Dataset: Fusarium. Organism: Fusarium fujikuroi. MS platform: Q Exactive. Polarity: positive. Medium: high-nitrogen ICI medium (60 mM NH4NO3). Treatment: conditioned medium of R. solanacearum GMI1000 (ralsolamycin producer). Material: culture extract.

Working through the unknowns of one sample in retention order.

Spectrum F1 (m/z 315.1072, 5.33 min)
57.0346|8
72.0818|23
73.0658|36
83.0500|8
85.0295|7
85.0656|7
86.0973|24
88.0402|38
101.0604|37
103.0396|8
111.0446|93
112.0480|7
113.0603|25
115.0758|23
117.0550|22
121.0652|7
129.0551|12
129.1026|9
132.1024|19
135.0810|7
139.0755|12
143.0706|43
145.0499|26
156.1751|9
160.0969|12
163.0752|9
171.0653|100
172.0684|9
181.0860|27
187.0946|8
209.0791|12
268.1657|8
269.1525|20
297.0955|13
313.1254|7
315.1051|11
Neutral losses: C6H8O6 to 139.0755. Fragments with one fitting formula: 135.0810 C9H11O+, 132.1024 C6H14NO2+, 129.1026 C6H13N2O+, 129.0551 C6H9O3+, 121.0652 C8H9O+, 117.0550 C5H9O3+, 115.0758 C6H11O2+, 113.0603 C6H9O2+, 111.0446 C6H7O2+, 103.0396 C4H7O3+, 101.0604 C5H9O2+, 88.0402 C3H6NO2+, 86.0973 C5H12N+, 85.0656 C5H9O+, 83.0500 C5H7O+. Formula: undetermined. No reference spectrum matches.

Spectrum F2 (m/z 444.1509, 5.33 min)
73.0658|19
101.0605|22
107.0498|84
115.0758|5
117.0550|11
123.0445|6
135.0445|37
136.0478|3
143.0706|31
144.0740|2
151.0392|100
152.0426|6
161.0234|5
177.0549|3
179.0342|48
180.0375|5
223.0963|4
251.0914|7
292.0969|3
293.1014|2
Fragments with one fitting formula: 123.0445 C7H7O2+, 117.0550 C5H9O3+, 107.0498 C7H7O+, 101.0605 C5H9O2+. Formula: undetermined. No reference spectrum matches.

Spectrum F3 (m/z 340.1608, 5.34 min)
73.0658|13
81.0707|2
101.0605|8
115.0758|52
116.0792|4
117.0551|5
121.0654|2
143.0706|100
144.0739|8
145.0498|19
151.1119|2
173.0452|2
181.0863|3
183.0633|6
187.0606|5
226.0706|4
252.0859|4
Ion formula probably C13H26NO9+. This ion alone may not settle the call. Confidence 0.57.
Peaks: 73.0658 C4H9O+; 101.0605 C5H9O2+; 115.0758 C6H11O2+; 117.0551 C5H9O3+; 145.0498 C6H9O4+; 187.0606 C8H11O5+

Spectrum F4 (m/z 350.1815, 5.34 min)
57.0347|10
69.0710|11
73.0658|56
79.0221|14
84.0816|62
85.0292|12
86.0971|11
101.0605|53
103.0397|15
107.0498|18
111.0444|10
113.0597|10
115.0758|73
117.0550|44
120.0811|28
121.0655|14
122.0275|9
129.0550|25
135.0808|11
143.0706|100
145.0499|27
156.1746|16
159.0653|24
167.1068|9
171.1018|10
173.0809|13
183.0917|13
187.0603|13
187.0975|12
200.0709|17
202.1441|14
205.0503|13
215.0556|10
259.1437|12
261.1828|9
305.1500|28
Ion formula probably C15H28NO8+. Confidence 0.75.
Peaks: 69.0710 C5H9+; 73.0658 C4H9O+; 85.0292 C4H5O2+; 101.0605 C5H9O2+; 103.0397 C4H7O3+; 107.0498 C7H7O+; 111.0444 C6H7O2+; 113.0597 C6H9O2+; 115.0758 C6H11O2+; 117.0550 C5H9O3+; 121.0655 C8H9O+; 129.0550 C6H9O3+; 135.0808 C9H11O+; 145.0499 C6H9O4+; 156.1746 C10H22N+; 159.0653 C7H11O4+; 167.1068 C10H15O2+; 171.1018 C9H15O3+; 173.0809 C8H13O4+; 187.0603 C8H11O5+; 187.0975 C9H15O4+; 202.1441 C10H20NO3+

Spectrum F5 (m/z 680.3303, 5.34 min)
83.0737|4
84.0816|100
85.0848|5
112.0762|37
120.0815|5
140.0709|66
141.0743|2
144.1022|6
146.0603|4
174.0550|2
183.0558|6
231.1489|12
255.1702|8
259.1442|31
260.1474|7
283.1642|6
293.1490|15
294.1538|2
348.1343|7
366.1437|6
Fragments with one fitting formula: 144.1022 C7H14NO2+, 140.0709 C7H10NO2+, 112.0762 C6H10NO+, 84.0816 C5H10N+. Formula: undetermined. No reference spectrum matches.

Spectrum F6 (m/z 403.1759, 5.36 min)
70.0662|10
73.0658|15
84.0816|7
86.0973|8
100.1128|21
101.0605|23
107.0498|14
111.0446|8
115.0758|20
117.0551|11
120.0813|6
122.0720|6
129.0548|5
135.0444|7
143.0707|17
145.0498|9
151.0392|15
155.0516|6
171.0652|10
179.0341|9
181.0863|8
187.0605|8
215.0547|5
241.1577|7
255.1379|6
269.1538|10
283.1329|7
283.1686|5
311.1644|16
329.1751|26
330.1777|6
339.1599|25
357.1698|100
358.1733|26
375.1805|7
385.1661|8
Fragments with one fitting formula: 129.0548 C6H9O3+, 120.0813 C8H10N+, 117.0551 C5H9O3+, 115.0758 C6H11O2+, 111.0446 C6H7O2+, 107.0498 C7H7O+, 101.0605 C5H9O2+, 100.1128 C6H14N+, 86.0973 C5H12N+, 84.0816 C5H10N+. Formula: undetermined. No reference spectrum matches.

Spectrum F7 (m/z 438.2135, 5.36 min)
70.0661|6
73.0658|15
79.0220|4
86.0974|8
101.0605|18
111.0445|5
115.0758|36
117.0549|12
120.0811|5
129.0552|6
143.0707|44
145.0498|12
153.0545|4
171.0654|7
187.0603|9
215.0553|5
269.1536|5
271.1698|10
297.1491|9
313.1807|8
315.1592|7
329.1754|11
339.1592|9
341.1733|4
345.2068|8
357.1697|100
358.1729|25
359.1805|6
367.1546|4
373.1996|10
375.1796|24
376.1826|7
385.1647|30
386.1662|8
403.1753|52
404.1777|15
Ion formula probably C22H32NO8+. Confidence 0.65.
Peaks: 73.0658 C4H9O+; 101.0605 C5H9O2+; 111.0445 C6H7O2+; 115.0758 C6H11O2+; 117.0549 C5H9O3+; 129.0552 C6H9O3+; 145.0498 C6H9O4+; 153.0545 C8H9O3+; 171.0654 C8H11O4+; 187.0603 C8H11O5+; 215.0553 C9H11O6+; 269.1536 C18H21O2+; 271.1698 C18H23O2+; 297.1491 C19H21O3+; 313.1807 C20H25O3+; 315.1592 C19H23O4+; 329.1754 C20H25O4+; 339.1592 C21H23O4+ loss of CH9NO4; 345.2068 C21H29O4+ loss of CH3NO4; 357.1697 C21H25O5+ loss of CH7NO3; 385.1647 C22H25O6+ loss of 2 H2O + NH3; 403.1753 C22H27O7+ loss of H2O + NH3
Chance of each structure for C22H28O8 [M+NH4]+: Castaneiolide, CCCCCC1CC2=C(C(=O)OC2=O)C(O)C(O)(CCCC)CC2=C1C(=O)OC2=O, p=10%; CCCCCC1CC2=C(C(=O)OC2=O)C(O)C(O)C(CCCC)C2=C1C(=O)OC2=O, p=6%; not listed, p=84%

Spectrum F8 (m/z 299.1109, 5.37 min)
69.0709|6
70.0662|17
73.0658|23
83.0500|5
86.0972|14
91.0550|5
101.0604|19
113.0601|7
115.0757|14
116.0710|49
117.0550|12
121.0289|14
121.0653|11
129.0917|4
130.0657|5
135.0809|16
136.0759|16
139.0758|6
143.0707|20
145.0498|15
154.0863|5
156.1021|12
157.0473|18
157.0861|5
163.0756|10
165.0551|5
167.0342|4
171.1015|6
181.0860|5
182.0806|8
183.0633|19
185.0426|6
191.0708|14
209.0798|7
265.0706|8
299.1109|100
Fragments with one fitting formula: 135.0809 C9H11O+, 130.0657 C9H8N+, 129.0917 C7H13O2+, 121.0653 C8H9O+, 117.0550 C5H9O3+, 116.0710 C5H10NO2+, 115.0757 C6H11O2+, 113.0601 C6H9O2+, 101.0604 C5H9O2+, 91.0550 C7H7+, 86.0972 C5H12N+, 83.0500 C5H7O+. Formula: undetermined. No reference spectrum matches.
